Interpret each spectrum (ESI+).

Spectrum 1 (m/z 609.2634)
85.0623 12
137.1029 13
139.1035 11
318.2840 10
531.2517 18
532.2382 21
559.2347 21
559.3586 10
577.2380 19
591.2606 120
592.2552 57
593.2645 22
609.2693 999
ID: Ion formula probably C32H42NaO10+. A better scan would help confirm this. Confidence 0.73. RT 20.6 min.
Annotated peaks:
- 609.2693: C32H42NaO10+ (precursor)
- 591.2606: C32H40NaO9+ (loss of H2O)
- 577.2380: C31H38NaO9+ (loss of CH4O)

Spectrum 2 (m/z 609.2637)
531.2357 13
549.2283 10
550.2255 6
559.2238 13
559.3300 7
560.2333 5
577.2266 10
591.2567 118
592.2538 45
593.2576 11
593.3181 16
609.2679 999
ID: Ion formula probably C32H42NaO10+. A better scan would help confirm this. Confidence 0.76. RT 20.7 min.
Annotated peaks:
- 609.2679: C32H42NaO10+ (precursor)
- 591.2567: C32H40NaO9+ (loss of H2O)

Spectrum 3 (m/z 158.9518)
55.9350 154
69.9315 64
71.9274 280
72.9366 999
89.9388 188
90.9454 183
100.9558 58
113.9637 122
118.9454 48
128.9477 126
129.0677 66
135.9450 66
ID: Likely inorganic or metal-containing ion. Confidence 0.80. RT 27.7 min.

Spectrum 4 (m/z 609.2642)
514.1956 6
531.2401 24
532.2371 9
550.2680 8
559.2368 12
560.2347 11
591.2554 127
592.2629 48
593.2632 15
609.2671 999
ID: Ion formula probably C32H42NaO10+. A better scan would help confirm this. Confidence 0.75. RT 20.7 min.
Annotated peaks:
- 609.2671: C32H42NaO10+ (precursor)
- 591.2554: C32H40NaO9+ (loss of H2O)

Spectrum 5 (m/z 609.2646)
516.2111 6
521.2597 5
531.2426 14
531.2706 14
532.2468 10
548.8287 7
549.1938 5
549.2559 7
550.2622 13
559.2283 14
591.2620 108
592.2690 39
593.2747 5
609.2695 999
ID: Ion formula probably C32H42NaO10+. A better scan would help confirm this. Confidence 0.77. RT 20.7 min.
Annotated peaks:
- 609.2695: C32H42NaO10+ (precursor)
- 591.2620: C32H40NaO9+ (loss of H2O)
- 531.2706: C31H40NaO6+ (loss of CH2O4)
- 531.2426: C32H35O7+ (loss of H7NaO3)

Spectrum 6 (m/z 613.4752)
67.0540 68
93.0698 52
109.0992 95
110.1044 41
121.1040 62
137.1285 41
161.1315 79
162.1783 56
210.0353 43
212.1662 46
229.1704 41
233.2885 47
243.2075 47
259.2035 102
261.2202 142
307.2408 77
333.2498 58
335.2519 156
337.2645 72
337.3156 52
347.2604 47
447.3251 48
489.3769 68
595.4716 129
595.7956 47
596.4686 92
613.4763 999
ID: Composition C39H65O5+; not identified further. A better scan would help confirm this. RT 23.5 min.

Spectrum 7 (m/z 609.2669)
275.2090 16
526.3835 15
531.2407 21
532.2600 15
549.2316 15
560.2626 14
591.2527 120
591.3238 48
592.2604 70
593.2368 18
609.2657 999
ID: Ion formula probably C32H42NaO10+. A better scan would help confirm this. Confidence 0.74. RT 20.6 min.
Annotated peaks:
- 609.2657: C32H42NaO10+ (precursor)
- 593.2368: C31H38NaO10+ (loss of CH4)
- 591.2527: C32H40NaO9+ (loss of H2O)

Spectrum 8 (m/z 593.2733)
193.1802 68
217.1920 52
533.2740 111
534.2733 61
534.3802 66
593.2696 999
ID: Ion formula probably C32H42NaO9+. A better scan would help confirm this. RT 21.6 min.

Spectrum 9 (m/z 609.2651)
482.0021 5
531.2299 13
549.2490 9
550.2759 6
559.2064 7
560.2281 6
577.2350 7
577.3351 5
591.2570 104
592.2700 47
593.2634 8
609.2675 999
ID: Ion formula probably C32H42NaO10+. A better scan would help confirm this. Confidence 0.77. RT 20.7 min.
Annotated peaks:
- 609.2675: C32H42NaO10+ (precursor)
- 591.2570: C32H40NaO9+ (loss of H2O)
- 577.2350: C31H38NaO9+ (loss of CH4O)
- 531.2299: C30H36NaO7+ (loss of C2H6O3)

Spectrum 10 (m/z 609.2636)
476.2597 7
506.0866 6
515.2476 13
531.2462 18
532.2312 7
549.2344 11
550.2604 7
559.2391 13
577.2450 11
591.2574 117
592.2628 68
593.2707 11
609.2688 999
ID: Ion formula probably C32H42NaO10+. A better scan would help confirm this. Confidence 0.73. RT 20.7 min.
Annotated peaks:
- 609.2688: C32H42NaO10+ (precursor)
- 591.2574: C32H40NaO9+ (loss of H2O)
- 577.2450: C31H38NaO9+ (loss of CH4O)
- 515.2476: C32H35O6+ (loss of H7NaO4)

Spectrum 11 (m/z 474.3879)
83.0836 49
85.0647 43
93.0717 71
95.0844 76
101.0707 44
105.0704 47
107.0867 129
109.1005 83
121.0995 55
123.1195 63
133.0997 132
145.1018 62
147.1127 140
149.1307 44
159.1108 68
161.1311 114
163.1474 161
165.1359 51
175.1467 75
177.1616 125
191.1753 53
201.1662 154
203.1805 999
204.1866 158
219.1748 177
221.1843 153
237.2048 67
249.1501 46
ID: Composition C30H52NO3+; not identified further. A better scan would help confirm this. Confidence 0.91. RT 22.9 min.
Ranked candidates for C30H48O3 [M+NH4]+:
- Betulinic Acid, C=C(C)C1CCC2(C(=O)O)CCC3(C)C(CCC4C5(C)CCC(O)C(C)(C)C5CCC43C)C12, p=0.11
- Oleanolic acid, CC1(C)CCC2(C(=O)O)CCC3(C)C(=CCC4C5(C)CCC(O)C(C)(C)C5CCC43C)C2C1, p=0.04
- something else, p=0.85
Annotated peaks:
- 249.1501: C15H21O3+
- 219.1748: C15H23O+
- 203.1805: C15H23+
- 177.1616: C13H21+
- 175.1467: C13H19+
- 163.1474: C12H19+
- 161.1311: C12H17+
- 149.1307: C11H17+
- 145.1018: C11H13+
- 133.0997: C10H13+
- 121.0995: C9H13+
- 109.1005: C8H13+
- 107.0867: C8H11+
- 105.0704: C8H9+
- 95.0844: C7H11+
- 85.0647: C5H9O+
- 83.0836: C6H11+

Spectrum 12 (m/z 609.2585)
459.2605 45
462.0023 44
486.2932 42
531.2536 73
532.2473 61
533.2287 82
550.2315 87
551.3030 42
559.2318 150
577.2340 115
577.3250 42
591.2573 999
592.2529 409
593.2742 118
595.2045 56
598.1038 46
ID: Ion formula probably C32H42NaO10+. A better scan would help confirm this. Confidence 0.55. RT 20.7 min.
Annotated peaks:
- 591.2573: C32H40NaO9+ (loss of H2O)
- 577.2340: C31H38NaO9+ (loss of CH4O)

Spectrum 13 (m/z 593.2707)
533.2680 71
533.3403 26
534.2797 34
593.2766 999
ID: Ion formula probably C32H42NaO9+. A better scan would help confirm this. RT 21.6 min.

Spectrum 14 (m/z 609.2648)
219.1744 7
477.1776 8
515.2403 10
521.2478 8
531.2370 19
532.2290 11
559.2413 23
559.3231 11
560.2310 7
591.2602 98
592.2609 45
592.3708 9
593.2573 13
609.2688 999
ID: Ion formula probably C32H42NaO10+. A better scan would help confirm this. Confidence 0.77. RT 20.7 min.
Annotated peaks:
- 609.2688: C32H42NaO10+ (precursor)
- 591.2602: C32H40NaO9+ (loss of H2O)
- 219.1744: C15H23O+

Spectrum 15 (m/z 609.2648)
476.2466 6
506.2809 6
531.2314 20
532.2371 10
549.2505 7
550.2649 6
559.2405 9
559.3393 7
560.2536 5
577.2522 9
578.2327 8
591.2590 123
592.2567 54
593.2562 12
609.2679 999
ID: Ion formula probably C32H42NaO10+. A better scan would help confirm this. Confidence 0.77. RT 20.7 min.
Annotated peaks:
- 609.2679: C32H42NaO10+ (precursor)
- 591.2590: C32H40NaO9+ (loss of H2O)

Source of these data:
Organism: Eremophila ciliata
Mass spectrometer: micrOTOF-Q II
Sample metadata: setting: southwestern temperate; phylogenetic clade: h; material: leaf extract
Dataset: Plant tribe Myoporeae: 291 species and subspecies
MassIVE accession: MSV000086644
